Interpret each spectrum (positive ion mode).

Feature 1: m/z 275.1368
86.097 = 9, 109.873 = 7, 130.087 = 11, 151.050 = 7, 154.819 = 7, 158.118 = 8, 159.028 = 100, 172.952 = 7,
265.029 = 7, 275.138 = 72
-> Ion formula probably C13H20N2NaO3+. This ion alone may not settle the call. Retention 33 s.

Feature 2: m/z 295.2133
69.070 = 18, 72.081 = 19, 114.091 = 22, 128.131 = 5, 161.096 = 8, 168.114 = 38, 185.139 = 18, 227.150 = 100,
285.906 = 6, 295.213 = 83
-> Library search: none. No formula scored well. Mass differences fit C5H8 to 227.150. By mass alone: 114.091 C6H12NO+, 72.081 C4H10N+, 69.070 C5H9+. Retention 141 s.

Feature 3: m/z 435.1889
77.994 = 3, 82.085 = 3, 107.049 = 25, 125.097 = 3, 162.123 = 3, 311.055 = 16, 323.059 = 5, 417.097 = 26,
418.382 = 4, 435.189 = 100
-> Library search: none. No formula scored well. By mass alone: 162.123 C6H16N3O2+, 107.049 C7H7O+. Retention 212 s.

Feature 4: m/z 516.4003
86.096 = 15 [C5H12N+], 114.091 = 43 [C6H12NO+], 140.143 = 7 [C9H18N+], 199.180 = 22 [C11H23N2O+], 216.208 = 10 [C11H26N3O+], 242.187 = 7 [C12H24N3O2+], 258.217 = 8 [C13H28N3O2+], 480.378 = 21,
498.389 = 11 [C27H52N3O5+ (loss of H2O)], 516.400 = 100 [C27H54N3O6+ (precursor)]
-> Likely formula C27H53N3O6 ([M+H]+, ion C27H54N3O6+). Retention 225 s.

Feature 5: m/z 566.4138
122.940 = 4, 266.221 = 20 [C13H29N3NaO+], 287.774 = 5, 308.231 = 21 [C15H31N3NaO2+], 566.414 = 100 [C29H57N3NaO6+ (precursor)]
-> Ion formula probably C29H57N3NaO6+. This ion alone may not settle the call. Retention 239 s.

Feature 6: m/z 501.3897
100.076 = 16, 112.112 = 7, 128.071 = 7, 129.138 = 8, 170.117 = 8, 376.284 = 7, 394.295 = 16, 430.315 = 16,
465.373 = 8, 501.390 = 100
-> Ion formula probably C27H53N2O6+. A better scan would help confirm this. Retention 250 s.

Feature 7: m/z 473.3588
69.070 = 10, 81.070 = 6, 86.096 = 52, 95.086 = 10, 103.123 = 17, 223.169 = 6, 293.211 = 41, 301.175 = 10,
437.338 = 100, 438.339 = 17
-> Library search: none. Formula candidates: C25H49N2O6+, score 0.19. Mass differences fit 2 H2O to 437.338. By mass alone: 103.123 C5H15N2+, 95.086 C7H11+, 86.096 C5H12N+, 81.070 C6H9+, 69.070 C5H9+. Often a marker: 86.096 (leucine or isoleucine immonium); isomers are possible. Retention 251 s.

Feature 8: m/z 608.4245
54.071 = 6, 238.189 = 100 [C11H25N3NaO+], 280.200 = 12 [C13H27N3NaO2+], 315.659 = 6, 333.794 = 5, 334.210 = 6 [C16H29N3NaO3+], 352.222 = 56 [C16H31N3NaO4+], 353.223 = 8,
475.024 = 6, 608.425 = 60 [C31H59N3NaO7+ (precursor)]
-> Ion formula probably C31H59N3NaO7+. This ion alone may not settle the call. Retention 262 s.

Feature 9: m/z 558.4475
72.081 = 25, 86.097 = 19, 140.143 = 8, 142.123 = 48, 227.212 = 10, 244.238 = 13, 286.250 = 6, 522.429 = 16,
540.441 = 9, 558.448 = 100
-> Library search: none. No formula scored well. By mass alone: 142.123 C8H16NO+, 140.143 C9H18N+, 86.097 C5H12N+, 72.081 C4H10N+. Often a marker: 86.097 (leucine or isoleucine immonium); isomers are possible. Retention 269 s.

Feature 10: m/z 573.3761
81.070 = 7 [C6H9+], 82.914 = 6, 130.848 = 7, 133.123 = 5 [C7H17O2+], 204.901 = 6, 513.355 = 90 [C30H50NaO5+ (loss of C2H4O2)], 514.359 = 12, 573.376 = 100 [C32H54NaO7+ (precursor)]
-> Ion formula probably C32H54NaO7+. Retention 276 s.

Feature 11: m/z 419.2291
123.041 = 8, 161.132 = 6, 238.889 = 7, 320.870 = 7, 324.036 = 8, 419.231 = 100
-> Ion formula probably C24H32N2NaO3+. This ion alone may not settle the call. Retention 313 s.

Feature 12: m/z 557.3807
80.926 = 2, 109.101 = 10 [C8H13+], 123.042 = 2 [C5H8NaO2+], 127.112 = 2 [C8H15O+], 224.868 = 2, 497.359 = 45 [C30H50NaO4+ (loss of C2H4O2)], 498.364 = 7, 557.381 = 100 [C32H54NaO6+ (precursor)]
-> Likely formula C32H54O6 ([M+Na]+, ion C32H54NaO6+). Retention 331 s.
Possible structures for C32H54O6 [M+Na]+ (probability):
- 0.19 Concentricol D, CC(=O)OCC(C)=CCCC1(C)C2CCC(C)(O2)C1CCC=C(C)CCC(O)C(C)(O)CCC=C(C)CO
- 0.04 CC(=O)OC1CC(C)C(O)(CCC2=CC(=O)OC2)C2(CCCC(C)CCCC(C)C)C(O)CCC(C)(C)C12
- 0.77 not listed

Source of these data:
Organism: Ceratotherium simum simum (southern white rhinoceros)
Instrument: Q Exactive
Material: feces
Setting: zoo
Method: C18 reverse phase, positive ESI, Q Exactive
Latitude and longitude as deposited: 32.88 N, 117.23 W
Extract: methanol-water (1:1)
Sex: female
Health: healthy
Data set: SD Zoo - Rhino fecal samples 2019
Accession: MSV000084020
